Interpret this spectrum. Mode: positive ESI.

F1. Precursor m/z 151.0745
55.054 (0.334)(C4H7+ (C5H4O2 lost)) 56.942 (0.779) 65.038 (0.343)(C5H5+ (C4H6O2 lost)) 67.054 (1.000)(C5H7+ (C4H4O2 lost)) 72.936 (0.595) 79.054 (0.587)(C6H7+ (C3H4O2 lost)) 81.033 (0.308)(C5H5O+ (C4H6O lost)) 81.069 (0.756)(C6H9+ (C3H2O2 lost)) 90.947 (0.502) 91.053 (0.354)(C7H7+ (C2H4O2 lost)) 95.048 (0.529)(C6H7O+ (C3H4O lost)) 95.085 (0.662)(C7H11+ (C2O2 lost)) 104.963 (0.542) 105.003 (0.409) 105.069 (0.717)(C8H9+ (CH2O2 lost)) 123.080 (0.572)(C8H11O+ (CO lost)) 132.902 (0.371) 151.075 (0.352)(C9H11O2+ (precursor))
ID: Tentative composition C9H11O2+. RT = 1134 s

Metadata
Organism: Homo sapiens
Acquired on: Orbitrap Fusion Lumos
Preparation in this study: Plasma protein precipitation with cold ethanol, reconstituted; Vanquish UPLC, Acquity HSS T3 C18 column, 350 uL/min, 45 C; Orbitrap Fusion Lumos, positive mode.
Sample: material: plasma (NIST RM 8231 suite); extract: cold ethanol protein precipitation; method: C18 HSS T3, positive mode; group: suite 1 material A
Data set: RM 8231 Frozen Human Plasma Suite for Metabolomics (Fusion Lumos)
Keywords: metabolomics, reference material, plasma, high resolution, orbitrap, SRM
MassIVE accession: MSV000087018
